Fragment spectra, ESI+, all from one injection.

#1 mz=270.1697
132.102/100 (C6H14NO2+)
148.076/38 (C9H10NO+)
106.065/34 (C7H8N+)
165.091/33 (C10H13O2+)
135.117/26
123.117/26
74.097/25 (C4H12N+)
133.101/19
81.071/18 (C6H9+)
216.901/18
Result: Tentative composition C14H24NO4+. Elutes at 3.2 min.

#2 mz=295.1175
251.179/100
231.101/69 (C14H15O3+ loss of CH2O2 + H2O)
203.107/44 (C13H15O2+ loss of C2H4O4)
175.112/44 (C12H15O+)
74.097/41
187.112/33 (C13H15O+)
203.179/28
221.117/28 (C13H17O3+ loss of C2H2O3)
119.086/23 (C9H11+)
147.117/23
Result: C15H19O6+; most likely C15H18O6 as [M+H]+. No structure assigned. Elutes at 3.3 min.
Candidates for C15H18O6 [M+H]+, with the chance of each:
Merrilactone A, CC12OC3C4(C)C(=O)OCC4(C)C4(CC1O)OC(=O)CC324 (0.38)
CC1CCC23OC(=O)CC12CC(=O)C1(O)C(=O)OCC13C (0.10)
other (0.52)

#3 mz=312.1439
270.185/100
148.076/96
190.123/81 (C12H16NO+)
148.112/77
74.097/71
231.101/60 (C14H15O3+ loss of CH7NO3)
269.189/53
188.107/49 (C12H14NO+)
106.065/42
174.091/30 (C11H12NO+)
Result: Ion formula C15H22NO6+; adduct and structure open. Elutes at 3.3 min.

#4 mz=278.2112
180.175/100 (C12H22N+ loss of C5H6O2)
101.060/68 (C5H9O2+)
278.211/49 (C17H28NO2+ (precursor))
201.163/32 (C15H21+ loss of C2H7NO2)
159.117/27
203.179/25 (C15H23+ loss of C2H5NO2)
145.101/24
107.086/19 (C8H11+)
147.117/18
105.070/18 (C8H9+)
Result: Tentative composition C17H28NO2+. Elutes at 3.3 min.

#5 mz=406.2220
74.097/100
301.179/54
58.066/37
406.222/34 (C22H32NO6+ (precursor))
283.169/33
265.158/26 (C19H21O+)
300.196/18 (C19H26NO2+)
60.045/17
342.207/16 (C21H28NO3+ loss of CH2O2 + H2O)
137.096/16 (C9H13O+)
Result: Tentative composition C22H32NO6+. Elutes at 3.3 min.

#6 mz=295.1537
74.097/100
231.138/66 (C15H19O2+ loss of CH2O2 + H2O)
159.117/61
201.164/59
145.101/58
280.109/56
107.086/52 (C8H11+)
119.086/52 (C9H11+)
137.096/45 (C9H13O+)
267.138/44
Result: Tentative composition C16H23O5+. Elutes at 3.3 min.

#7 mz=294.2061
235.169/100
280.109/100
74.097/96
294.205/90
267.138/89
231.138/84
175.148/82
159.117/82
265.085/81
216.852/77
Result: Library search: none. No confident formula. Elutes at 3.4 min.

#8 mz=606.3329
73.029/100 (C3H5O2+)
103.039/57 (C4H7O3+)
89.060/23 (C4H9O2+)
87.044/13 (C4H7O2+)
133.086/8
147.065/5 (C6H11O4+)
59.050/4 (C3H7O+)
131.070/3
74.097/3
73.066/2
Result: C25H52NO15+; most likely C25H48O15 as [M+NH4]+. No structure assigned. Class: Carboxylic acids and derivatives. Elutes at 3.4 min.
Candidates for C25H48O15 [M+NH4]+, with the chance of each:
O=COCCOCCOCCOCCOCCOCCOCCOCCOCCOCCOCCOCC(=O)O (in silico) (0.15)
COC(=O)COCCOCCOCCOCCOCCOCCOCCOCCOCCOCCOCC(=O)O (0.07)
other (0.78)

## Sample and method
Source given for the study: environmental samples
Instrument: Q Exactive HF
Preparation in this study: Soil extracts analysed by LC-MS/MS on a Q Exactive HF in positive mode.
Run details: method: positive mode LC-MS/MS, Q Exactive HF; material: forest soil; setting: forest
Study: Tuebingen Forest Soil Meta-Metabolome
